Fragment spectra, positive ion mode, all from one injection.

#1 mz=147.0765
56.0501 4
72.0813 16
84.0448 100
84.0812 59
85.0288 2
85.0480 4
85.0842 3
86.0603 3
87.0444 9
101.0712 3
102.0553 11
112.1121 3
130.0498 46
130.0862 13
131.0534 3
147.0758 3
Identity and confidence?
[M+H]+ of C5H10N2O3, probably Glutamine, NC(=O)CCC(N)C(=O)O. Confidence 0.89. Elutes at 21 s.
Peak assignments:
  72.0813 = C4H10N+ (CHNO3 lost)
  84.0448 = C4H6NO+ (CH5NO2 lost)
  87.0444 = C4H7O2+ (CH4N2O lost)
  102.0553 = C4H8NO2+ (CH3NO lost)
  130.0498 = C5H8NO3+ (NH3 lost)
  147.0758 = C5H11N2O3+ (precursor)
Candidates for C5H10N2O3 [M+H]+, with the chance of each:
  0.89 Glutamine, NC(=O)CCC(N)C(=O)O
  0.11 something else

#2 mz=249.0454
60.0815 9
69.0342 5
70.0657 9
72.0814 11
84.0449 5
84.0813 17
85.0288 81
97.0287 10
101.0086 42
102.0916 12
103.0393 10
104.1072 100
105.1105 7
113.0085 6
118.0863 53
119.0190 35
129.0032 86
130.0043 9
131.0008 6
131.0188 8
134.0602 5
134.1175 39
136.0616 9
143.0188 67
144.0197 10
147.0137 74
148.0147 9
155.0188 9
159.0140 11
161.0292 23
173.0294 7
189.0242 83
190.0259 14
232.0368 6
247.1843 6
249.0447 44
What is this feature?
Precursor loses C2H4O2 to 189.0242. Elutes at 19 s.

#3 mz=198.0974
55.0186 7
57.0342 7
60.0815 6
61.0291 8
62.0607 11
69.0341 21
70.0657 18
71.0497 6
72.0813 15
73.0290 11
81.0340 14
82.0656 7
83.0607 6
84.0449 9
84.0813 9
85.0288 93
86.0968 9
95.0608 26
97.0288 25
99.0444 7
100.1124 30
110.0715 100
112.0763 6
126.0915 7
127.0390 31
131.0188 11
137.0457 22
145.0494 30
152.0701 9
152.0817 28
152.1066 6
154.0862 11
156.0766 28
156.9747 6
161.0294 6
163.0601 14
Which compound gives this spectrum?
Best ion formula, uncertain: C6H16NO6+. Confidence 0.71. Elutes at 22 s.
Peak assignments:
  55.0186 = C3H3O+ (C3H13NO5 lost)
  57.0342 = C3H5O+ (C3H11NO5 lost)
  61.0291 = C2H5O2+ (C4H11NO4 lost)
  69.0341 = C4H5O+ (C2H11NO5 lost)
  71.0497 = C4H7O+ (C2H9NO5 lost)
  73.0290 = C3H5O2+ (C3H11NO4 lost)
  81.0340 = C5H5O+ (CH11NO5 lost)
  85.0288 = C4H5O2+ (C2H11NO4 lost)
  97.0288 = C5H5O2+ (CH11NO4 lost)
  99.0444 = C5H7O2+ (CH9NO4 lost)
  127.0390 = C6H7O3+ (H9NO3 lost)
  145.0494 = C6H9O4+ (2 H2O + NH3 lost)
  163.0601 = C6H11O5+ (H2O + NH3 lost)

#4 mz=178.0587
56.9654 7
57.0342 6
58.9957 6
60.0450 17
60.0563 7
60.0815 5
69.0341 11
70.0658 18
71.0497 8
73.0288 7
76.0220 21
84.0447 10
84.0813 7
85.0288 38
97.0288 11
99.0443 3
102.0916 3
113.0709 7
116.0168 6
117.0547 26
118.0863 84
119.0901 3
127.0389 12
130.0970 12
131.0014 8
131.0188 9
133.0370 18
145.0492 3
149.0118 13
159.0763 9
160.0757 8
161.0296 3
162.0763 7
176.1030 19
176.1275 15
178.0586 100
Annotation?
Best ion formula, uncertain: C6H9N3NaO2+. Elutes at 19 s.

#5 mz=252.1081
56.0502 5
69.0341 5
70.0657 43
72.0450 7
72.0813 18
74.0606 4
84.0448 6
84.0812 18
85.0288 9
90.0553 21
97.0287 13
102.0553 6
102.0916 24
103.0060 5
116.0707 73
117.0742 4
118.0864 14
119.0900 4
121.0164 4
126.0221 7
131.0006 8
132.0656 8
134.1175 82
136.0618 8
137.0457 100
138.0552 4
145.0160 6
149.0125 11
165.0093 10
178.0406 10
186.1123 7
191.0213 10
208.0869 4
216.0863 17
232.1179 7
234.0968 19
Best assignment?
Best ion formula, uncertain: C10H14N5O3+. A better scan would help confirm this. Confidence 0.59. Elutes at 22 s.
Peak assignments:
  56.0502 = C3H6N+ (C7H8N4O3 lost)
  69.0341 = C4H5O+ (C6H9N5O2 lost)
  70.0657 = C4H8N+ (C6H6N4O3 lost)
  72.0450 = C3H6NO+ (C7H8N4O2 lost)
  72.0813 = C4H10N+ (C6H4N4O3 lost)
  84.0448 = C4H6NO+ (C6H8N4O2 lost)
  84.0812 = C5H10N+ (C5H4N4O3 lost)
  85.0288 = C4H5O2+ (C6H9N5O lost)
  90.0553 = C3H8NO2+ (C7H6N4O lost)
  97.0287 = C5H5O2+ (C5H9N5O lost)
  102.0553 = C4H8NO2+ (C6H6N4O lost)
  116.0707 = C5H10NO2+ (C5H4N4O lost)
  132.0656 = C5H10NO3+ (C5H4N4 lost)
  136.0618 = C5H6N5+ (C5H8O3 lost)
  137.0457 = C5H5N4O+ (C5H9NO2 lost)
Candidates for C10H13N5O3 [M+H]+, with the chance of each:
  0.32 Deoxyadenosine, Nc1ncnc2c1ncn2C1CC(O)C(CO)O1
  0.68 something else

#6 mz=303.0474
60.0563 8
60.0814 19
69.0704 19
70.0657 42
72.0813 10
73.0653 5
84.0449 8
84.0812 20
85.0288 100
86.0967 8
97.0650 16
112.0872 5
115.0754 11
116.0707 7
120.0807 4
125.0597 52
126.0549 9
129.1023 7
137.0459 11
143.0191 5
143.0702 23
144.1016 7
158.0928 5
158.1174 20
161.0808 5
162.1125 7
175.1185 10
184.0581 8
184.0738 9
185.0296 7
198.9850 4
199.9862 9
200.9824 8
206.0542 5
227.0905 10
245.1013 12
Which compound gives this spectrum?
Fragments with one fitting formula: 116.0707 C5H10NO2+, 97.0650 C6H9O+, 86.0967 C5H12N+, 85.0288 C4H5O2+, 84.0812 C5H10N+, 84.0449 C4H6NO+, 72.0813 C4H10N+, 70.0657 C4H8N+, 69.0704 C5H9+, 60.0814 C3H10N+. Often a marker: 85.0288 (the acylcarnitine marker), 84.0812 (lysine or pipecolate immonium), 70.0657 (proline immonium); isomers are possible. Elutes at 20 s.

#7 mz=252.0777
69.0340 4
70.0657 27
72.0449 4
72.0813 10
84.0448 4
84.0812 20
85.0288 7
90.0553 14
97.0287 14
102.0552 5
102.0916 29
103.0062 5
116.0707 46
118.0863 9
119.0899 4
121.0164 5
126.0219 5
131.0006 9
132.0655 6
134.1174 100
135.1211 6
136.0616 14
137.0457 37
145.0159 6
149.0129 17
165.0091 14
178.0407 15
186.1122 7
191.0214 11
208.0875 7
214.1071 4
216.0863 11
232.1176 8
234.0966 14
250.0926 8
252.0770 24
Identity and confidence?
The ion is C9H15N3NaO2S+. This ion alone may not settle the call. Confidence 0.97. Elutes at 20 s.
Peak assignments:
  70.0657 = C4H8N+ (C5H7N2NaO2S lost)
  72.0449 = C3H6NO+ (C6H9N2NaOS lost)
  72.0813 = C4H10N+ (C5H5N2NaO2S lost)
  84.0448 = C4H6NO+ (C5H9N2NaOS lost)
  84.0812 = C5H10N+ (C4H5N2NaO2S lost)
  85.0288 = C4H5O2+ (C5H10N3NaS lost)
  90.0553 = C3H8NO2+ (C6H7N2NaS lost)
  97.0287 = C5H5O2+ (C4H10N3NaS lost)
  102.0552 = C4H8NO2+ (C5H7N2NaS lost)
  102.0916 = C5H12NO+ (C4H3N2NaOS lost)
  116.0707 = C5H10NO2+ (C4H5N2NaS lost)
  118.0863 = C5H12NO2+ (C4H3N2NaS lost)
  165.0091 = C5H6N2NaOS+ (C4H9NO lost)
  178.0407 = C6H9N3NaS+ (C3H6O2 lost)
  208.0875 = C8H15N3NaS+ (CO2 lost)
  252.0770 = C9H15N3NaO2S+ (precursor)

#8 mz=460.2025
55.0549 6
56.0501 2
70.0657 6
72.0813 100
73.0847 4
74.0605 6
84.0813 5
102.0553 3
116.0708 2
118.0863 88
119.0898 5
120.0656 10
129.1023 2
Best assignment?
Candidate ion formulas, none certain: C17H34NO13+ 0.78. Fragments with one fitting formula: 120.0656 C4H10NO3+, 118.0863 C5H12NO2+, 74.0605 C3H8NO+, 72.0813 C4H10N+, 70.0657 C4H8N+, 55.0549 C4H7+. Elutes at 22 s.

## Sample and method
Organism or sample type: Mus musculus
MS platform: Q Exactive Plus
Run details: material: liver; strain: C3H/HeJ; treatment: uninfected, no treatment; time: 17 days after infection; health: healthy; method: C8 column, positive mode, Q Exactive Plus
Project: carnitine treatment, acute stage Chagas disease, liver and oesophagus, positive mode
